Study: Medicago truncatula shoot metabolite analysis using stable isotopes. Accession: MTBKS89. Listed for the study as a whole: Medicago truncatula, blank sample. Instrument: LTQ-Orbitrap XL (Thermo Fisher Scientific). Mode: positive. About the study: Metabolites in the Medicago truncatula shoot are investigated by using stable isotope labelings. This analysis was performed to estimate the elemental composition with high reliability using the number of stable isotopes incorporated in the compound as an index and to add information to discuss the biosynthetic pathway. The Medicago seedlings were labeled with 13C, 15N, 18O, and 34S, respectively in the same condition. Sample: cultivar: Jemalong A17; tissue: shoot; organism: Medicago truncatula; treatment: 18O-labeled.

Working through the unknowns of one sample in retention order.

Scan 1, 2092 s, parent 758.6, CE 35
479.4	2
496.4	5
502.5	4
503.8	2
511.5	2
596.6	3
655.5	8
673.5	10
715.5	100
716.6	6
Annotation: Ion formula probably C42H81NO8P+. This spectrum alone may not be enough to confirm it.

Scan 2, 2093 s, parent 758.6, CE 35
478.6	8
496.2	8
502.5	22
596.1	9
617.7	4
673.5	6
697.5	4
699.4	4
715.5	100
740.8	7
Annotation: Ion formula probably C42H81NO8P+. This spectrum alone may not be enough to confirm it.

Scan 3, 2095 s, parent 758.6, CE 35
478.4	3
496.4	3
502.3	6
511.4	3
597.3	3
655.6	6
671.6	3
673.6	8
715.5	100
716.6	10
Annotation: Ion formula probably C42H81NO8P+. This spectrum alone may not be enough to confirm it. Estimated probability 0.76.

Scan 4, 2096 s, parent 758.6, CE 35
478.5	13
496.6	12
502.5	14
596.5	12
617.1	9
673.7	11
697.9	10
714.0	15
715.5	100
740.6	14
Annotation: Ion formula probably C42H81NO8P+. This spectrum alone may not be enough to confirm it.

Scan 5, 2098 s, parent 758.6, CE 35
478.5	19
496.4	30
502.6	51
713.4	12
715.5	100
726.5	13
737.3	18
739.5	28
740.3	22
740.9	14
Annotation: Ion formula probably C42H81NO8P+. This spectrum alone may not be enough to confirm it.

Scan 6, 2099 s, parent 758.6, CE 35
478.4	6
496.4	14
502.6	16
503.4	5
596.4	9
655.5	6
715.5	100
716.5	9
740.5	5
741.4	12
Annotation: Ion formula probably C42H81NO8P+. This spectrum alone may not be enough to confirm it.

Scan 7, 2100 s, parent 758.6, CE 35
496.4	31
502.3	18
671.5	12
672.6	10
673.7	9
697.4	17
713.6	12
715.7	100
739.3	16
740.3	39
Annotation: Ion formula probably C42H81NO8P+. This spectrum alone may not be enough to confirm it.

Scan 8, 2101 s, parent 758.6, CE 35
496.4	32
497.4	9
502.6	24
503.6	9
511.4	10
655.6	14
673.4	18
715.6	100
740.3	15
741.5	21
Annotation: Ion formula probably C42H81NO8P+. This spectrum alone may not be enough to confirm it. Estimated probability 0.76.

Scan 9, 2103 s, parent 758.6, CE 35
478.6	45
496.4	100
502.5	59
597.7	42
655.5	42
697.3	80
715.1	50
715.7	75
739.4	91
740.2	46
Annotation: Ion formula probably C42H81NO8P+. This spectrum alone may not be enough to confirm it.

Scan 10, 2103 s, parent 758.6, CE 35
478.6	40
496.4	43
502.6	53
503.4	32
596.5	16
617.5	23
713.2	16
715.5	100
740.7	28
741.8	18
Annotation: Ion formula probably C42H81NO8P+. This spectrum alone may not be enough to confirm it.

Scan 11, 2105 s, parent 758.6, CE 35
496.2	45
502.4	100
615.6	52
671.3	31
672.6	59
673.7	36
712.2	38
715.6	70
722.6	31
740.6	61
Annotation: Ion formula probably C42H81NO8P+. This spectrum alone may not be enough to confirm it.

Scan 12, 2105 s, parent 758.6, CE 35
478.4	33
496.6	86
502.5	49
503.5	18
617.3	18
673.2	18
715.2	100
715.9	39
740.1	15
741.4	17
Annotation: Ion formula probably C42H81NO8P+. This spectrum alone may not be enough to confirm it.

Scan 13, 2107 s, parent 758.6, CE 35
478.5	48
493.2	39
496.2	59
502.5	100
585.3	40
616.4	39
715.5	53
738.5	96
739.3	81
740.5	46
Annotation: Ion formula probably C42H81NO8P+. This spectrum alone may not be enough to confirm it.

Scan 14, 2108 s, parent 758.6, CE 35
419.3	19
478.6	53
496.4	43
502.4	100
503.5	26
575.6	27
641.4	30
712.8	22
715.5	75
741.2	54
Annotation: Ion formula probably C42H81NO8P+. This spectrum alone may not be enough to confirm it.

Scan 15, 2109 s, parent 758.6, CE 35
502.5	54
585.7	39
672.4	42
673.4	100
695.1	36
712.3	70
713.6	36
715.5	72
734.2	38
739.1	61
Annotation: Ion formula probably C42H81NO8P+. This spectrum alone may not be enough to confirm it.

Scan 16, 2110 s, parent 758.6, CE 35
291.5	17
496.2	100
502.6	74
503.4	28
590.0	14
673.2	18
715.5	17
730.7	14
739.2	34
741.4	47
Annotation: Ion formula probably C42H81NO8P+. This spectrum alone may not be enough to confirm it.

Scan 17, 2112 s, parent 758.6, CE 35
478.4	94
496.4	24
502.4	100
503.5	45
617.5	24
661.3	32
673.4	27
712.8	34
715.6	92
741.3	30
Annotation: Ion formula probably C42H81NO8P+. This spectrum alone may not be enough to confirm it. Estimated probability 0.76.

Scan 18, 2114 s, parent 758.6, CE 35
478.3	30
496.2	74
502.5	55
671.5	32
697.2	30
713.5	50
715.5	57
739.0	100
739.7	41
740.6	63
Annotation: Ion formula probably C42H81NO8P+. This spectrum alone may not be enough to confirm it.

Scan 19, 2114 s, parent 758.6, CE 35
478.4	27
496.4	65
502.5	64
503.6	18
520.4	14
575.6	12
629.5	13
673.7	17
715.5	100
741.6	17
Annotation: Ion formula probably C42H81NO8P+. This spectrum alone may not be enough to confirm it. Estimated probability 0.76.

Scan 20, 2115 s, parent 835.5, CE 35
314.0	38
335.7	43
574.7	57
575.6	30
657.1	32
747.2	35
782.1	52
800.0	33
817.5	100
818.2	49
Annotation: Ion formula probably C43H80O13P+. This spectrum alone may not be enough to confirm it.

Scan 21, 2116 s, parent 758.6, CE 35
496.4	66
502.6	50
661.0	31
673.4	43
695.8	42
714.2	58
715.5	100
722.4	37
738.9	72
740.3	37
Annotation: Ion formula probably C42H81NO8P+. This spectrum alone may not be enough to confirm it.

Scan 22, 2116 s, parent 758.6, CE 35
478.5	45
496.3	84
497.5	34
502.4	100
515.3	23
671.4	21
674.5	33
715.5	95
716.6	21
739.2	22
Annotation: Ion formula probably C42H81NO8P+. This spectrum alone may not be enough to confirm it.

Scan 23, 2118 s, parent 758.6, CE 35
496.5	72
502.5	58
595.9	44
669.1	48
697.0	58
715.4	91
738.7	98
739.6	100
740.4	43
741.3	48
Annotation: Ion formula probably C42H81NO8P+. This spectrum alone may not be enough to confirm it.

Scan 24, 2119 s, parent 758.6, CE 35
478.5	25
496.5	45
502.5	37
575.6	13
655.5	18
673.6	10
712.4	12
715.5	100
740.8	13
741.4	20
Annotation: Ion formula probably C42H81NO8P+. This spectrum alone may not be enough to confirm it. Estimated probability 0.76.

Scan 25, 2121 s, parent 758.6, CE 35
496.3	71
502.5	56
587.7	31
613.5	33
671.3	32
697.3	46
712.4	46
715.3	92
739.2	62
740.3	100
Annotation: Ion formula probably C42H81NO8P+. This spectrum alone may not be enough to confirm it.

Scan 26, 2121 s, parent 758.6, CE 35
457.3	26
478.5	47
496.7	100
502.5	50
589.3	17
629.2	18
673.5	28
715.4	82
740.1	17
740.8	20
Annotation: Ion formula probably C42H81NO8P+. This spectrum alone may not be enough to confirm it.

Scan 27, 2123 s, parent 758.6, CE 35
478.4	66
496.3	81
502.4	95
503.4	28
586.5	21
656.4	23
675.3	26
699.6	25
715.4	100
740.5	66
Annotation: Ion formula probably C42H81NO8P+. This spectrum alone may not be enough to confirm it.

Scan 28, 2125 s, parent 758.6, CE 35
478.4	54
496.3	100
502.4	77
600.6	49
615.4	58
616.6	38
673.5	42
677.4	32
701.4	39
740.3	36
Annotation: Ion formula probably C42H81NO8P+. This spectrum alone may not be enough to confirm it.

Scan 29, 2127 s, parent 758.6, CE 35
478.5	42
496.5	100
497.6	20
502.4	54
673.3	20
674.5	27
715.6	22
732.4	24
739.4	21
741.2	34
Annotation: Ion formula probably C42H81NO8P+. This spectrum alone may not be enough to confirm it.

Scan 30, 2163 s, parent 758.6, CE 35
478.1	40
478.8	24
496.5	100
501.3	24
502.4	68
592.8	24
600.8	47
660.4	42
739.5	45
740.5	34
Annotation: Ion formula probably C42H81NO8P+. This spectrum alone may not be enough to confirm it.

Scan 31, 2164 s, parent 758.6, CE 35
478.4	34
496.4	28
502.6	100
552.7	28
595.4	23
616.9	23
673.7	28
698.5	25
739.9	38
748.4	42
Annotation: Ion formula probably C42H81NO8P+. This spectrum alone may not be enough to confirm it.

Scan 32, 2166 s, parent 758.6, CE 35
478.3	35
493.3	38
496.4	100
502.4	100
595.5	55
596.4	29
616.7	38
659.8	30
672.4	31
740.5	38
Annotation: Ion formula probably C42H81NO8P+. This spectrum alone may not be enough to confirm it.

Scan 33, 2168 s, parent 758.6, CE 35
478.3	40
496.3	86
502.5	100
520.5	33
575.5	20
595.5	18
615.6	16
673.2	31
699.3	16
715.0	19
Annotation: Ion formula probably C42H81NO8P+. This spectrum alone may not be enough to confirm it. Estimated probability 0.76.

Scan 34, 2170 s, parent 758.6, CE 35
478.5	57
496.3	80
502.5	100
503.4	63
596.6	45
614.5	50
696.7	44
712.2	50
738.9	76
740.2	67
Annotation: Ion formula probably C42H81NO8P+. This spectrum alone may not be enough to confirm it.
